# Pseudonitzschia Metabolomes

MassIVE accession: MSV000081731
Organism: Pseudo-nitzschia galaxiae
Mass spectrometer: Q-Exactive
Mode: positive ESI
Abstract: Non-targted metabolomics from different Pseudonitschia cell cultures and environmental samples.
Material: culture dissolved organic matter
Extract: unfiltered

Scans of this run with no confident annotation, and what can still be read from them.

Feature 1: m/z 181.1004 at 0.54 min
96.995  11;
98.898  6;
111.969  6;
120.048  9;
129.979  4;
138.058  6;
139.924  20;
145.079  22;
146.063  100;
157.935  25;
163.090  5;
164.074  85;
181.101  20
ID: Ion C6H17N2O2S+, likely [M+H]+ of C6H16N2O2S; structure open.
Assigned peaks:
  120.048: C4H10NOS+
  138.058: C4H12NO2S+
  145.079: C6H13N2S+
  146.063: C6H12NOS+
  163.090: C6H15N2OS+
  164.074: C6H14NO2S+
  181.101: precursor

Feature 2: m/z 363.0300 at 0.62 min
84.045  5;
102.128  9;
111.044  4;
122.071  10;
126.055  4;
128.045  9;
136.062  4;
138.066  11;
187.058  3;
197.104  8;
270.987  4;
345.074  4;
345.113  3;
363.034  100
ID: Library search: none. No confident formula. Fragments with one fitting formula: 138.066 C6H8N3O+, 126.055 C6H8NO2+, 122.071 C6H8N3+, 111.044 C6H7O2+, 102.128 C6H16N+, 84.045 C4H6NO+.

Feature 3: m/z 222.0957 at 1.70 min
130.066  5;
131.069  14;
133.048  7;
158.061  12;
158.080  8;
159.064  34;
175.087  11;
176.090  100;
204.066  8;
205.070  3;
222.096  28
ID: The ion is C11H13N2O3+. The selected precursor is its M+1 isotope peak.

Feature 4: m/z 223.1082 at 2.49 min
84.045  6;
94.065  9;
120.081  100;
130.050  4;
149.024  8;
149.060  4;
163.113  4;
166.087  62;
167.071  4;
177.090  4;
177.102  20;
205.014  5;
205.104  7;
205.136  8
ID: [M+H]+ of C11H14N2O3; a weak lead is Glycyl-phenylalanine, NCC(=O)NC(Cc1ccccc1)C(=O)O or something close to it. Likely class: Carboxylic acids and derivatives.
Possible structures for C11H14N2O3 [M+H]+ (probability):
  Glycyl-phenylalanine, NCC(=O)NC(Cc1ccccc1)C(=O)O (0.38)
  not listed (0.62)
Assigned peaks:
  84.045: C4H6NO+
  94.065: C6H8N+
  120.081: C8H10N+
  130.050: C5H8NO3+
  149.024: C8H5O3+
  149.060: C9H9O2+
  166.087: C9H12NO2+
  177.102: C10H13N2O+

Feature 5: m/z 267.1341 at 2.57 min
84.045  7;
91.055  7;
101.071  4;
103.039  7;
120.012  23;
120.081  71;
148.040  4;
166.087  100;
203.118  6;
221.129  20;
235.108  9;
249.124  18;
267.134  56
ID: [M+H]+ of C13H18N2O4; probably H-Thr-Phe-OH, CC(O)C(N)C(=O)NC(Cc1ccccc1)C(=O)O or a near isomer. Likely class: Carboxylic acids and derivatives.
Possible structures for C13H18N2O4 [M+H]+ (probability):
  H-Thr-Phe-OH, CC(O)C(N)C(=O)NC(Cc1ccccc1)C(=O)O (0.83)
  not listed (0.17)
Assigned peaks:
  84.045: C4H6NO+
  91.055: C7H7+
  103.039: C4H7O3+
  120.081: C8H10N+
  148.040: C8H6NO2+
  166.087: C9H12NO2+
  203.118: C12H15N2O+
  221.129: C12H17N2O2+
  235.108: C12H15N2O3+
  249.124: C13H17N2O3+
  267.134: precursor

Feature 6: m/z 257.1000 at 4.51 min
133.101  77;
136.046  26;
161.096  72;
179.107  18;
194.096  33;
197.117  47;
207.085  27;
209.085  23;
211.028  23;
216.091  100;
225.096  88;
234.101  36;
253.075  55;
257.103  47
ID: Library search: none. No confident formula. Fragments with one fitting formula: 133.101 C10H13+.

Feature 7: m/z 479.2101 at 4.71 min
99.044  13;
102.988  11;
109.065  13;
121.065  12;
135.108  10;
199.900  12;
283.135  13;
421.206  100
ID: [M+Na]+ of C19H36O12; best candidate, uncertain: COC(=O)COCCOCCOCCOCCOCCOCCOCCOCC(=O)O. Likely class: Carboxylic acids and derivatives. This ion alone may not settle the call.
Assigned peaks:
  99.044: C5H7O2+
  109.065: C7H9O+
  121.065: C8H9O+

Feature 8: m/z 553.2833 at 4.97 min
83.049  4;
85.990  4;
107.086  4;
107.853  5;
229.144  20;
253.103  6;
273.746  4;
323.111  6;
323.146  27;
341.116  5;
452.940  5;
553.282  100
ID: The ion is C23H46NaO13+. This ion alone may not settle the call.
